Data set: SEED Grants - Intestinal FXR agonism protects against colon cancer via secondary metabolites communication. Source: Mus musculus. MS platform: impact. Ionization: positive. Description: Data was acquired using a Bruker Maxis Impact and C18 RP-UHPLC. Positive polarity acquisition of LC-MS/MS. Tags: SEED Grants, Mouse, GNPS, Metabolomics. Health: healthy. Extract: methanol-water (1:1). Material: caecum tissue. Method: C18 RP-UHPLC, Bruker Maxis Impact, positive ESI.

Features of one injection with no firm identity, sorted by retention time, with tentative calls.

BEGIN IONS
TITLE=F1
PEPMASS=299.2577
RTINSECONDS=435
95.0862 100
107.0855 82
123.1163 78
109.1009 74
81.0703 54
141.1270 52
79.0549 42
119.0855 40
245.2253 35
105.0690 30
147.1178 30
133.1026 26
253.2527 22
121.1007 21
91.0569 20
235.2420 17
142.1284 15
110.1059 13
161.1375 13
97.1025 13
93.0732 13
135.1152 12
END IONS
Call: Precursor loses CH2O2 to 253.2527, 3 H2O to 245.2253, CH2O2 + H2O to 235.2420. Peaks explained: 141.1270 C9H17O+, 123.1163 C9H15+, 109.1009 C8H13+, 107.0855 C8H11+, 95.0862 C7H11+, 81.0703 C6H9+. Tentatively 10-Oxooctadecanoic acid, CCCCCCCCC(=O)CCCCCCCCC(=O)O (C18H34O3, [M+H]+). (p = 0.63).
Ranked candidates for C18H34O3 [M+H]+: 10-Oxooctadecanoic acid, CCCCCCCCC(=O)CCCCCCCCC(=O)O (63%); other (37%)

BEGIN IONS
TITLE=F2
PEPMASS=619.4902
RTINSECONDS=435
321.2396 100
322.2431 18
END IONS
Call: Best ion formula, uncertain: C36H68NaO6+. (p = 0.82)

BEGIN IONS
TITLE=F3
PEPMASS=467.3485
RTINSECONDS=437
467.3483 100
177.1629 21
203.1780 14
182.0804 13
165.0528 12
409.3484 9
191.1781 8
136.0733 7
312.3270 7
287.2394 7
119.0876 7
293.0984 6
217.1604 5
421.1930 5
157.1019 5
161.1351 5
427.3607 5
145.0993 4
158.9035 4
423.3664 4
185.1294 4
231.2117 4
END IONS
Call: No confident formula. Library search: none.

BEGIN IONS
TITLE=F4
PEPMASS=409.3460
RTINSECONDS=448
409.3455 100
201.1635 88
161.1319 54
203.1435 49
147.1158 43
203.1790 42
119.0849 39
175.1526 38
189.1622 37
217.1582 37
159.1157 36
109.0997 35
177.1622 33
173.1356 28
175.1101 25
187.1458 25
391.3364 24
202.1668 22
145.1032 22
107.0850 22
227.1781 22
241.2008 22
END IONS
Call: Precursor loses H2O to 391.3364. Ion formula C29H45O+; adduct and structure open. A better scan would help confirm this. (p = 0.97)

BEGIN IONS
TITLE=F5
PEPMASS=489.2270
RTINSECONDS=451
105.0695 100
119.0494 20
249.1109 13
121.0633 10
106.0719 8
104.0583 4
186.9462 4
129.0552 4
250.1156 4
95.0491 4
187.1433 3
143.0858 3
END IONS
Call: Best ion formula, uncertain: C30H33O6+. Another ion of the same compound would help confirm this. (p = 0.76)

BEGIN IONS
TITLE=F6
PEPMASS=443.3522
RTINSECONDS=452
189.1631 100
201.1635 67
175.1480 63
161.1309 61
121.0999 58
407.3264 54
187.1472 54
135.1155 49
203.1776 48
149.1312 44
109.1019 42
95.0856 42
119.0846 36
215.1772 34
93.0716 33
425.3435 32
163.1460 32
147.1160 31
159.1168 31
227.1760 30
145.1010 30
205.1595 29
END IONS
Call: Best ion formula, uncertain: C29H47O3+. A better scan would help confirm this.

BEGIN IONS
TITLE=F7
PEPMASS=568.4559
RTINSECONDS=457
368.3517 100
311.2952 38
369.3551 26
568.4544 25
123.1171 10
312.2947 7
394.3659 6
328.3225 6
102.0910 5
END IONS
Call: Fragments: 368.3517 C23H46NO2+, 311.2952 C20H39O2+. Ion C33H62NO6+, likely [M+H]+ of C33H61NO6; structure open. (p = 0.85).
Ranked candidates for C33H61NO6 [M+H]+: CCCCCCCCCCCCCCCCCC(=O)OCCN1C(C)(C)CC(OC(=O)CCC(=O)O)CC1(C)C (in silico) (21%); other (79%)

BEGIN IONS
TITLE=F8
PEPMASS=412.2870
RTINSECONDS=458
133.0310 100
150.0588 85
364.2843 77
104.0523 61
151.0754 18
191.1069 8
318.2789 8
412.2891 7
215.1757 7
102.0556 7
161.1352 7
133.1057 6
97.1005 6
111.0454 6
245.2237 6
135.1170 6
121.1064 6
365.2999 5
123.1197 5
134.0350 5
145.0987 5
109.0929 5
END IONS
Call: Precursor loses CH4S to 364.2843. Fragments: 150.0588 C5H12NO2S+, 133.0310 C5H9O2S+. A weak lead: FA 18:2 amide of methionine, C23H41NO3S, [M+H]+. (p = 0.57)

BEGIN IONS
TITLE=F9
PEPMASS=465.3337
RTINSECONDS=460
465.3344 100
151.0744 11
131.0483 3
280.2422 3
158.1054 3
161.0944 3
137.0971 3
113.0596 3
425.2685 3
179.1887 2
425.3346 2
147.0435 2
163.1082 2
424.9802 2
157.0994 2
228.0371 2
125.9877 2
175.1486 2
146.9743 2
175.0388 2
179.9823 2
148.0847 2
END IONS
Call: Best ion formula, uncertain: C29H46NaO3+. A better scan would help confirm this.

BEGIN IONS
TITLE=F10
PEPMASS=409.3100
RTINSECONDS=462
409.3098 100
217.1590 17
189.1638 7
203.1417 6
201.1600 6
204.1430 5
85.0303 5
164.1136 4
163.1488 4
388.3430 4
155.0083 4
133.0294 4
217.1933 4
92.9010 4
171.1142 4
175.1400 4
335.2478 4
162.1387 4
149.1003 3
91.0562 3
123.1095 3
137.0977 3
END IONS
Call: Best ion formula, uncertain: C28H41O2+.

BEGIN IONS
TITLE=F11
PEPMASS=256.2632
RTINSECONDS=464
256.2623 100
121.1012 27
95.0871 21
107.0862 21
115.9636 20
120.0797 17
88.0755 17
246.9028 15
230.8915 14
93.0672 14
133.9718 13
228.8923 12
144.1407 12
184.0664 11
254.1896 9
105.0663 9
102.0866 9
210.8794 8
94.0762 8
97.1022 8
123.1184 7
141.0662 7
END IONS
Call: Fragment formulas: 121.1012 C9H13+, 107.0862 C8H11+, 88.0755 C4H10NO+. Best ion formula, uncertain: C16H34NO+.

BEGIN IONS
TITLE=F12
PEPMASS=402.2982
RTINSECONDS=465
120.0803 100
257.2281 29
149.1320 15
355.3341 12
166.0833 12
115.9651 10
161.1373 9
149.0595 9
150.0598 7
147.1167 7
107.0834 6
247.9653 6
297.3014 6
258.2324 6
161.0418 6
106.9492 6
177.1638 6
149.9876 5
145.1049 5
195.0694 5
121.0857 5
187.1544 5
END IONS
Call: Main product ions: 177.1638 C13H21+, 149.1320 C11H17+, 149.0595 C9H9O2+, 147.1167 C11H15+, 120.0803 C8H10N+. A weak lead: FA 16:1 amide of phenylalanine, C25H39NO3, [M+H]+. (p = 0.50)

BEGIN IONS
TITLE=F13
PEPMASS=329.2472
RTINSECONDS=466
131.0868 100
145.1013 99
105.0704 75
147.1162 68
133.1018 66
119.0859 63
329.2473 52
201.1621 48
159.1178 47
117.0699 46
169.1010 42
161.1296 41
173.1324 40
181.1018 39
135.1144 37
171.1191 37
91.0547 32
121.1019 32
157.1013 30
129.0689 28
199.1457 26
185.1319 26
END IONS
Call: Fragment formulas: 147.1162 C11H15+, 145.1013 C11H13+, 133.1018 C10H13+, 105.0704 C8H9+. Ion formula C22H33O2+; adduct and structure open. (p = 1.00)

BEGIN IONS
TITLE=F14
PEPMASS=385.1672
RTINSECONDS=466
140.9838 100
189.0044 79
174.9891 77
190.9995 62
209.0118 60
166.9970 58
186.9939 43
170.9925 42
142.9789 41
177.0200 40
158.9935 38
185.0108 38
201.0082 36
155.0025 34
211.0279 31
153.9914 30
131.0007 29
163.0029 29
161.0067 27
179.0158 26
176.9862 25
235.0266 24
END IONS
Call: Probably not a sample metabolite as such: nickel adduct ion, NiC14H35N2O4S+. (p = 0.56)

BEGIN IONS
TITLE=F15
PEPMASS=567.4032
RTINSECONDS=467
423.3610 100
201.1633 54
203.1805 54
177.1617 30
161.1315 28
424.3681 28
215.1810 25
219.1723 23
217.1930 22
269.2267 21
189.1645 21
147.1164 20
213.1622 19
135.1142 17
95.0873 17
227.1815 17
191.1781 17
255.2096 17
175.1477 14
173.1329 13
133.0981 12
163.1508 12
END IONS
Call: Best ion formula, uncertain: C36H55O5+. A better scan would help confirm this. (p = 0.82)

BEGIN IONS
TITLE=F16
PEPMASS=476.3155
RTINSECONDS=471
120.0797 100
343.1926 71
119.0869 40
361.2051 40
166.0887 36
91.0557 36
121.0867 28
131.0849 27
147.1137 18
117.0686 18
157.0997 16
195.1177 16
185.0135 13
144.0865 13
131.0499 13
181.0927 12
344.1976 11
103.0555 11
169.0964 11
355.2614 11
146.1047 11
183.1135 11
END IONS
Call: Fragments: 355.2614 C24H35O2+, 131.0849 C10H11+, 131.0499 C9H7O+, 121.0867 C5H13O3+. Ion formula C31H42NO3+; adduct and structure open.

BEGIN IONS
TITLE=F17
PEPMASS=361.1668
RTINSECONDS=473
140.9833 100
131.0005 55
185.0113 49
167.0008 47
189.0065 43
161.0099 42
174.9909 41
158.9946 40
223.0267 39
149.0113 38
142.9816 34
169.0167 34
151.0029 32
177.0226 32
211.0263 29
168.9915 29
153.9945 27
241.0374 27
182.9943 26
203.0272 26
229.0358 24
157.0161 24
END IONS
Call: Reads as metal adduct ion. (p = 0.82)

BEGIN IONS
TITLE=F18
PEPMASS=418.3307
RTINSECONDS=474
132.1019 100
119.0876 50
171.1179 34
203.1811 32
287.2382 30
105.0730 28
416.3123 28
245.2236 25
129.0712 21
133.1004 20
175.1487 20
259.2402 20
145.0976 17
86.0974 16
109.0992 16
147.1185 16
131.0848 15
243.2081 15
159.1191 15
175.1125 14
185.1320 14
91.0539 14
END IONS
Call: Best ion formula, uncertain: C26H44NO3+. A better scan would help confirm this.

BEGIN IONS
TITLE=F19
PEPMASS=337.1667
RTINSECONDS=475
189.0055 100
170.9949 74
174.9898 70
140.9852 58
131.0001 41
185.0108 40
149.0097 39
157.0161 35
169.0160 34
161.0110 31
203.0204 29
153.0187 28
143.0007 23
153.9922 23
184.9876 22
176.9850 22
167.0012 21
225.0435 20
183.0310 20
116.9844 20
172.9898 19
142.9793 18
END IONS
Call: Reads as metal adduct ion. (p = 0.71)

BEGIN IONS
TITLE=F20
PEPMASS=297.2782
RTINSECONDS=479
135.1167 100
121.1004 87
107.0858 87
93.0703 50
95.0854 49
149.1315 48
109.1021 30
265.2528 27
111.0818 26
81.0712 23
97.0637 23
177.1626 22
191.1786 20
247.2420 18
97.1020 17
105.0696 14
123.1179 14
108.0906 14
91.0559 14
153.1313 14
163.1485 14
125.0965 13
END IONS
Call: Precursor loses CH4O to 265.2528. Ion C19H37O2+, likely [M+H]+ of C19H36O2; structure open. Class: Fatty Acyls. (p = 0.81)

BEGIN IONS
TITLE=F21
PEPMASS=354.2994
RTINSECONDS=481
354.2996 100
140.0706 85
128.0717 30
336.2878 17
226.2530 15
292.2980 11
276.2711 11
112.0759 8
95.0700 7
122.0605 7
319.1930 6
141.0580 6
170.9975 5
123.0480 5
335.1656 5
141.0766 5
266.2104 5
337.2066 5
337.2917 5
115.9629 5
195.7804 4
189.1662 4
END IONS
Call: Ion formula C21H40NO3+; adduct and structure open. A better scan would help confirm this. (p = 0.97)

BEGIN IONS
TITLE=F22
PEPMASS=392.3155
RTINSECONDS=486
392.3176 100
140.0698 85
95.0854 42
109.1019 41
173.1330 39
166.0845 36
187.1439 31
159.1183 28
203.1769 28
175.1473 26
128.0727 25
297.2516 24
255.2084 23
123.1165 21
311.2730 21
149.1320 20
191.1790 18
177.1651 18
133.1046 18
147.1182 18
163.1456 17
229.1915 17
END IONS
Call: Ion formula C24H42NO3+; adduct and structure open. A better scan would help confirm this.
